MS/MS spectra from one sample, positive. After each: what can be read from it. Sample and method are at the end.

Spectrum(title="F1", prec_mz=470.3328, charge_state="1+", peak_mz=np.array([79.055,81.070,87.044,89.060,93.070,95.049,95.086,97.065,97.101,99.044,101.060,103.039,107.086,109.065,109.101,119.086,121.065,121.101,123.080,125.096,133.086,133.101,135.080,139.112,149.096,157.102,169.123,171.138,177.113,183.138,283.175,297.151,375.180,403.171,421.188,435.197]), intensity=np.array([9,21,11,54,16,11,13,12,13,34,9,25,15,11,11,13,9,21,9,15,35,9,10,82,9,9,59,100,11,13,33,10,10,11,13,13]), ann=["C6H7+","C6H9+","C4H7O2+","C4H9O2+","C7H9+","C6H7O+","C7H11+","C6H9O+","C7H13+","C5H7O2+","C5H9O2+","C4H7O3+","C8H11+","C7H9O+","C8H13+","C9H11+","C8H9O+","C9H13+","C8H11O+","C8H13O+","C6H13O3+","C10H13+","C9H11O+","C9H15O+","C10H13O+","C12H13+","C10H17O2+","C10H19O2+","C8H17O4+","C11H19O2+","C12H27O7+ (C10H21NO2 lost)","","","","",""])
Assignment: Ion C22H48NO9+, likely [M+NH4]+ of C22H44O9; structure open. A better scan would help confirm this. Estimated probability 0.92. Retention 8.3 min.

Spectrum(title="F2", prec_mz=514.3220, charge_state="1+", peak_mz=np.array([81.070,83.086,87.044,89.060,93.070,95.086,97.065,99.044,101.060,103.039,105.070,107.086,109.065,109.101,111.081,117.055,119.086,121.065,121.101,123.081,131.070,133.086,133.101,135.080,143.107,145.101,155.071,155.107,157.101,161.081,161.096,163.076,179.071,183.138,355.194,514.327]), intensity=np.array([5,34,9,29,8,10,5,13,6,12,6,7,6,6,53,68,7,6,6,8,5,18,6,8,100,6,7,19,5,9,5,5,5,53,11,7]), ann=["C6H9+","C6H11+","C4H7O2+","C4H9O2+","C7H9+","C7H11+","C6H9O+","C5H7O2+","C5H9O2+","C4H7O3+","C8H9+","C8H11+","C7H9O+","C8H13+","C7H11O+","C5H9O3+","C9H11+","C8H9O+","C9H13+","C8H11O+","C6H11O3+","C6H13O3+","C10H13+","C9H11O+","C8H15O2+","C11H13+","C8H11O3+","C9H15O2+","C12H13+","C7H13O4+","C11H13O+","C10H11O2+","C10H11O3+","C11H19O2+","","precursor"])
Assignment: Ion C23H48NO11+, likely [M+NH4]+ of C23H44O11; structure open. Class: Carboxylic acids and derivatives. A better scan would help confirm this. Estimated probability 0.91. Retention 7.9 min.

Spectrum(title="F3", prec_mz=347.1857, charge_state="1+", peak_mz=np.array([81.070,83.049,93.070,95.049,95.086,105.070,107.086,109.065,119.086,121.102,131.086,133.101,135.081,145.101,149.096,157.102,159.081,159.117,161.096,162.055,171.117,173.096,199.112,209.133,227.143,243.137,255.137,269.154,283.170,287.165,297.122,301.180,311.164,315.160,329.175,347.185]), intensity=np.array([21,24,28,24,26,21,30,20,27,24,21,23,28,27,26,28,20,23,22,24,21,22,26,22,23,20,21,29,26,41,76,36,26,31,63,100]), ann=["C6H9+","C5H7O+","C7H9+","C6H7O+","C7H11+","C8H9+","C8H11+","C7H9O+","C9H11+","C9H13+","C10H11+","C10H13+","C9H11O+","C11H13+","C10H13O+ (C10H14O4 lost)","C12H13+ (C8H14O5 lost)","C11H11O+ (C9H16O4 lost)","C12H15+ (C8H12O5 lost)","C11H13O+ (C9H14O4 lost)","","C13H15+ (C7H12O5 lost)","C12H13O+ (C8H14O4 lost)","C14H15O+ (C6H12O4 lost)","C16H17+ (C4H10O5 lost)","C16H19O+ (C4H8O4 lost)","C16H19O2+ (C4H8O3 lost)","C17H19O2+ (C3H8O3 lost)","C18H21O2+ (C2H6O3 lost)","C19H23O2+ (CH2O2 + H2O lost)","C18H23O3+ (C2H4O2 lost)","","C19H25O3+ (CH2O2 lost)","C20H23O3+ (2 H2O lost)","C19H23O4+ (CH4O lost)","C20H25O4+ (H2O lost)","precursor"])
Assignment: The ion is C20H27O5+. Estimated probability 1.00. Retention 8.4 min.

Spectrum(title="F4", prec_mz=484.3119, charge_state="1+", peak_mz=np.array([79.055,81.070,83.049,83.086,89.060,93.070,95.049,95.085,97.065,97.101,99.044,101.060,107.086,109.065,109.101,111.081,117.055,119.086,121.101,123.081,125.096,133.086,133.101,135.081,135.117,145.101,153.128,157.101,157.123,159.117,169.122,177.113,185.154,197.154,283.176,311.168]), intensity=np.array([7,14,6,15,57,12,7,12,11,43,9,6,20,8,13,5,51,6,7,7,80,39,7,6,43,6,73,6,92,6,36,9,100,14,32,9]), ann=["C6H7+","C6H9+","C5H7O+","C6H11+","C4H9O2+","C7H9+","C6H7O+","C7H11+","C6H9O+","C7H13+","C5H7O2+","C5H9O2+","C8H11+","C7H9O+","C8H13+","C7H11O+","C5H9O3+","C9H11+","C9H13+","C8H11O+","C8H13O+","C6H13O3+","C10H13+","C9H11O+","C10H15+","C11H13+","C10H17O+","C12H13+","C9H17O2+","C12H15+","C10H17O2+","C8H17O4+","C11H21O2+","C12H21O2+","C12H27O7+",""])
Assignment: Ion C22H46NO10+, likely [M+NH4]+ of C22H42O10; structure open. Estimated probability 0.88. Retention 9.1 min.

Spectrum(title="F5", prec_mz=454.2442, charge_state="1+", peak_mz=np.array([81.070,93.070,95.049,95.086,105.070,107.086,109.065,109.101,119.086,121.101,123.080,133.101,135.081,145.101,149.096,157.101,159.117,161.096,171.116,173.096,199.112,271.134,281.154,299.164,327.160,341.175,345.171,359.186,369.170,373.204,387.182,401.193,405.153,405.197,419.209,437.228]), intensity=np.array([41,39,40,35,40,47,38,39,46,38,34,47,40,32,36,36,38,38,35,41,32,38,38,36,32,62,36,60,36,46,56,60,39,62,100,38]), ann=["C6H9+","C7H9+","C6H7O+","C7H11+","C8H9+","C8H11+","C7H9O+","C8H13+","C9H11+","C9H13+","C8H11O+","C10H13+","C9H11O+","C11H13+","C10H13O+","C12H13+","C12H15+","C11H13O+","C13H15+","C12H13O+","C14H15O+","","","","C20H23O4+ (C3H13NO4 lost)","C21H25O4+ (C2H11NO4 lost)","C20H25O5+ (C3H11NO3 lost)","C21H27O5+ (C2H9NO3 lost)","C22H25O5+ (CH11NO3 lost)","","C22H27O6+ (CH9NO2 lost)","","","","",""])
Assignment: Ion C23H36NO8+, likely [M+NH4]+ of C23H32O8; structure open. Class: Prenol lipids. Estimated probability 0.98. Retention 7.9 min.

Spectrum(title="F6", prec_mz=568.3484, charge_state="1+", peak_mz=np.array([81.070,85.065,87.044,89.060,91.054,93.070,95.049,95.086,97.065,99.044,104.107,105.070,107.086,109.065,109.101,119.086,121.065,121.101,123.081,131.086,133.086,133.101,135.081,139.076,145.102,147.081,147.117,149.096,159.117,161.096,165.091,175.112,177.091,191.106,225.128,269.154]), intensity=np.array([12,9,12,54,8,14,15,17,13,31,10,100,18,12,11,14,23,14,11,12,33,10,14,8,12,12,9,13,9,11,16,8,8,8,16,22]), ann=["C6H9+","C5H9O+","C4H7O2+","C4H9O2+","C7H7+","C7H9+","C6H7O+","C7H11+","C6H9O+","C5H7O2+","","C8H9+","C8H11+","C7H9O+","C8H13+","C9H11+","C8H9O+","C9H13+","C8H11O+","C10H11+","C6H13O3+","C10H13+","C9H11O+","C8H11O2+","C11H13+","C10H11O+","C11H15+","C10H13O+","C12H15+","C11H13O+","C10H13O2+","C12H15O+","C11H13O2+","C12H15O2+","C16H17O+","C18H21O2+"])
Assignment: Ion C30H50NO9+, likely [M+NH4]+ of C30H46O9; structure open. Estimated probability 0.86. Retention 9.5 min.

Spectrum(title="F7", prec_mz=440.2282, charge_state="1+", peak_mz=np.array([93.070,95.049,95.086,97.065,101.060,107.086,109.065,109.101,119.086,121.101,123.081,133.101,135.081,137.096,147.081,157.101,161.096,165.091,173.096,239.144,285.149,299.164,313.144,327.160,331.154,345.170,359.155,359.183,363.181,373.165,377.197,387.174,387.224,391.175,405.189,423.203]), intensity=np.array([40,34,44,31,59,43,41,31,41,34,34,38,32,31,32,31,35,32,31,37,43,38,45,51,37,74,31,34,32,70,46,35,38,81,100,51]), ann=["C7H9+","C6H7O+","C7H11+","C6H9O+","C5H9O2+","C8H11+","C7H9O+","C8H13+","C9H11+","C9H13+","C8H11O+","C10H13+","C9H11O+","C9H13O+","C10H11O+","C12H13+","C11H13O+","C10H13O2+","C12H13O+","C17H19O+","","C19H23O3+ (C3H11NO5 lost)","C19H21O4+ (C3H13NO4 lost)","C20H23O4+ (C2H11NO4 lost)","C19H23O5+ (C3H11NO3 lost)","C20H25O5+ (C2H9NO3 lost)","","","C20H27O6+ (C2H7NO2 lost)","C21H25O6+ (CH9NO2 lost)","C21H29O6+ (CH5NO2 lost)","","","C21H27O7+ (CH7NO lost)","",""])
Assignment: Ion C22H34NO8+, likely [M+NH4]+ of C22H30O8; structure open. Estimated probability 0.97. Retention 7.9 min.

Spectrum(title="F8", prec_mz=454.3017, peak_mz=np.array([86.097,89.060,104.107,117.055,121.101,125.000,133.086,139.112,171.138,183.138,184.074,239.149]), intensity=np.array([9,5,100,7,4,5,5,12,12,5,11,6]), ann=["","C4H9O2+","","C5H9O3+","C9H13+","","C6H13O3+","C9H15O+","C10H19O2+","C11H19O2+","C9H12O4+•","C10H23O6+"])
Assignment: Ion formula probably C21H44NO9+. A better scan would help confirm this. Estimated probability 0.87. Retention 9.6 min.

Spectrum(title="F9", prec_mz=253.1436, charge_state="1+", peak_mz=np.array([81.070,91.054,93.070,95.086,97.065,105.070,107.086,109.065,109.101,111.081,119.086,121.101,123.080,133.101,135.117,137.096,147.117,151.076,151.112,161.096,161.133,165.091,167.107,169.086,175.113,175.148,179.107,179.143,193.122,193.159,197.117,203.143,211.133,221.118,221.154,239.164]), intensity=np.array([44,24,28,52,23,35,41,25,47,31,50,38,31,48,31,27,30,75,22,23,47,23,35,20,20,36,30,41,38,46,23,38,30,51,100,21]), ann=["C6H9+ (C8H12O4 lost)","C7H7+ (C7H14O4 lost)","C7H9+ (C7H12O4 lost)","C7H11+ (C7H10O4 lost)","C6H9O+ (C8H12O3 lost)","C8H9+ (C6H12O4 lost)","C8H11+ (C6H10O4 lost)","C7H9O+ (C7H12O3 lost)","C8H13+ (C6H8O4 lost)","C7H11O+ (C7H10O3 lost)","C9H11+ (C5H10O4 lost)","C9H13+ (C5H8O4 lost)","C8H11O+ (C6H10O3 lost)","C10H13+ (C4H8O4 lost)","C10H15+ (C4H6O4 lost)","C9H13O+ (C5H8O3 lost)","C11H15+ (C3H6O4 lost)","C9H11O2+ (C5H10O2 lost)","C10H15O+ (C4H6O3 lost)","C11H13O+ (C3H8O3 lost)","C12H17+ (C2H4O4 lost)","C10H13O2+ (C4H8O2 lost)","C10H15O2+ (C4H6O2 lost)","C9H13O3+ (C5H8O lost)","C12H15O+ (C2H6O3 lost)","C13H19+ (CH2O4 lost)","C11H15O2+ (C3H6O2 lost)","C12H19O+ (C2H2O3 lost)","C12H17O2+ (C2H4O2 lost)","","C11H17O3+ (C3H4O lost)","","C12H19O3+ (C2H2O lost)","C13H17O3+ (CH4O lost)","",""])
Assignment: The ion is C14H21O4+. Estimated probability 1.00. Retention 9.9 min.

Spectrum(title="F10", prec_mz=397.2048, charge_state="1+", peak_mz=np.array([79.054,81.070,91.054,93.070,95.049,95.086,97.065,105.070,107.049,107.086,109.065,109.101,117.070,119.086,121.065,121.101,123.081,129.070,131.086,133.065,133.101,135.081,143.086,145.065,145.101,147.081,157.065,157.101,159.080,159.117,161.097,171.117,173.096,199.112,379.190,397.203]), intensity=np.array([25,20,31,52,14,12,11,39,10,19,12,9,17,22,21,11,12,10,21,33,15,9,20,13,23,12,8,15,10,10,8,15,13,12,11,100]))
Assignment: Tentative formulas, best first: C21H33O5S+ 0.87. Top candidate: [M+H]+ of C21H32O5S. Assuming C21H33O5S+: fragments: 199.112 C14H15O+, 173.096 C12H13O+, 171.117 C13H15+, 161.097 C11H13O+, 159.117 C12H15+, 159.080 C11H11O+, 157.101 C12H13+, 157.065 C11H9O+, 147.081 C10H11O+, 145.101 C11H13+, 145.065 C10H9O+, 143.086 C11H11+, 135.081 C9H11O+, 133.101 C10H13+, 133.065 C9H9O+, 131.086 C10H11+, 129.070 C10H9+, 123.081 C8H11O+, 121.101 C9H13+, 121.065 C8H9O+, 119.086 C9H11+, 117.070 C9H9+, 109.101 C8H13+, 109.065 C7H9O+, 107.086 C8H11+, 107.049 C7H7O+, 105.070 C8H9+, 97.065 C6H9O+, 95.086 C7H11+, 95.049 C6H7O+, 93.070 C7H9+, 91.054 C7H7+, 81.070 C6H9+, 79.054 C6H7+. Retention 8.9 min.

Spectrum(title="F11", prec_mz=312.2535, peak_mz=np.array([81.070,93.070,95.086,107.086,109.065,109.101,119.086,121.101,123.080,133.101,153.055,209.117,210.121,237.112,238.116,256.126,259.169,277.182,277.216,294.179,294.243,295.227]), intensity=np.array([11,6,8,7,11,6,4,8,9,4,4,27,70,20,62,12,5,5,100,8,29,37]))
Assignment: The ion is C18H34NO3+. Much of the strong signal is not assigned to this ion. Retention 9.2 min.

Spectrum(title="F12", prec_mz=505.2390, charge_state="1+", peak_mz=np.array([79.054,81.070,91.054,93.070,95.049,95.086,98.984,105.070,107.086,109.101,117.070,119.086,121.069,121.101,129.070,131.086,133.101,139.016,143.086,145.101,147.117,157.101,171.117,177.031,195.042,201.035,213.052,305.212,425.209,505.242]), intensity=np.array([25,16,18,28,4,15,7,15,12,5,7,14,6,13,5,9,12,100,6,7,7,5,5,9,9,5,12,91,21,5]), ann=["C6H7+","C6H9+","C7H7+","C7H9+","C6H7O+","C7H11+","","C8H9+","C8H11+","C8H13+","C9H9+","C9H11+","","C9H13+","C10H9+","C10H11+","C10H13+","","C11H11+","C11H13+","C11H15+","C12H13+","C13H15+","","C11H8NaO2+","","C11H10NaO3+","C19H29O3+","","precursor"])
Assignment: Ion formula probably C25H38NaO9+. Another ion of the same compound would help confirm this. Estimated probability 0.55. Retention 8.6 min.

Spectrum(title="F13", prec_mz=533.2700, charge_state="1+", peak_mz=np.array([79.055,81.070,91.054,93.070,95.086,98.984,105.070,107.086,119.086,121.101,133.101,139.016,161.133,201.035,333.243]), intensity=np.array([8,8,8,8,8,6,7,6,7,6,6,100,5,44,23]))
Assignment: Tentative formulas, best first: C26H46O7PS+ 0.10. Small ions: 161.133 C12H17+, 133.101 C10H13+, 121.101 C9H13+, 119.086 C9H11+, 107.086 C8H11+, 105.070 C8H9+, 95.086 C7H11+, 93.070 C7H9+, 91.054 C7H7+, 81.070 C6H9+, 79.055 C6H7+. Retention 9.2 min.

Spectrum(title="F14", prec_mz=335.1856, charge_state="1+", peak_mz=np.array([93.070,105.070,107.086,109.065,119.086,121.101,133.101,135.080,145.101,151.076,157.101,159.117,171.117,173.096,175.112,177.091,179.071,180.074,187.112,189.127,215.108,215.143,226.115,243.138,254.111,257.154,261.149,271.170,275.164,285.149,289.180,299.164,303.160,317.175,317.211,335.185]), intensity=np.array([26,27,33,27,29,26,31,31,33,35,29,29,29,26,27,37,36,27,29,27,33,28,31,33,92,47,61,31,29,28,28,30,58,71,26,100]), ann=["C7H9+","C8H9+","C8H11+","C7H9O+","C9H11+","C9H13+","C10H13+","C9H11O+","C11H13+ (C8H14O5 lost)","C9H11O2+ (C10H16O3 lost)","C12H13+ (C7H14O5 lost)","C12H15+ (C7H12O5 lost)","C13H15+ (C6H12O5 lost)","C12H13O+ (C7H14O4 lost)","C12H15O+ (C7H12O4 lost)","C11H13O2+ (C8H14O3 lost)","C10H11O3+ (C9H16O2 lost)","","C13H15O+ (C6H12O4 lost)","C13H17O+ (C6H10O4 lost)","C14H15O2+ (C5H12O3 lost)","C15H19O+ (C4H8O4 lost)","","C16H19O2+ (C3H8O3 lost)","","C17H21O2+ (C2H6O3 lost)","C16H21O3+ (C3H6O2 lost)","C18H23O2+ (CH2O2 + H2O lost)","C17H23O3+ (C2H4O2 lost)","C18H21O3+ (CH6O2 lost)","C18H25O3+ (CH2O2 lost)","C19H23O3+ (2 H2O lost)","C18H23O4+ (CH4O lost)","C19H25O4+ (H2O lost)","","precursor"])
Assignment: The ion is C19H27O5+. Estimated probability 1.00. Retention 8.0 min.

Spectrum(title="F15", prec_mz=382.2438, charge_state="1+", peak_mz=np.array([89.060,99.044,117.055,133.086,169.123,177.112,195.122,195.139,197.154,273.185,291.195,301.180,319.191,347.186,365.197]), intensity=np.array([18,7,25,6,100,6,5,4,26,8,7,11,7,42,23]), ann=["C4H9O2+","C5H7O2+","C5H9O3+","C6H13O3+","C10H17O2+","C8H17O4+","C8H19O5+ (C9H17NO3 lost)","C12H19O2+ (C5H17NO6 lost)","C12H21O2+ (C5H15NO6 lost)","","","","","",""])
Assignment: Ion C17H36NO8+, likely [M+NH4]+ of C17H32O8; structure open. A better scan would help confirm this. Estimated probability 0.90. Retention 7.9 min.

Spectrum(title="F16", prec_mz=424.2333, peak_mz=np.array([81.070,93.070,95.049,95.086,107.086,109.065,109.101,119.086,121.101,133.101,135.081,145.101,149.096,157.101,171.117,215.107,241.123,255.139,269.118,269.155,311.165,329.138,329.175,343.192,347.148,347.186,357.170,361.164,361.202,371.185,375.143,375.181,389.157,389.197,407.167,407.213]), intensity=np.array([29,27,29,30,38,29,26,36,30,36,28,35,27,27,26,28,30,30,27,27,36,37,49,40,29,43,49,32,41,48,38,50,32,100,30,53]), ann=["C6H9+","C7H9+","C6H7O+","C7H11+","C8H11+","C7H9O+","C8H13+","C9H11+","C9H13+","C10H13+","C9H11O+","C11H13+","C10H13O+","C12H13+","C13H15+","C14H15O2+","","","","","C20H23O3+ (C2H11NO4 lost)","C19H21O5+ (C3H13NO2 lost)","C20H25O4+ (C2H9NO3 lost)","","C19H23O6+ (C3H11NO lost)","C20H27O5+ (C2H7NO2 lost)","C21H25O5+ (CH9NO2 lost)","C20H25O6+ (C2H9NO lost)","C21H29O5+ (CH5NO2 lost)","C22H27O5+ (2 H2O + NH3 lost)","","C21H27O6+ (CH7NO lost)","","C22H29O6+ (H2O + NH3 lost)","",""])
Assignment: Ion C22H34NO7+, likely [M+NH4]+ of C22H30O7; structure open. A better scan would help confirm this. Estimated probability 0.92. Retention 8.0 min.

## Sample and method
Source given for the study: Ocean Environmental Samples
MS platform: Q Exactive
Sample metadata: method: Q Exactive
Project: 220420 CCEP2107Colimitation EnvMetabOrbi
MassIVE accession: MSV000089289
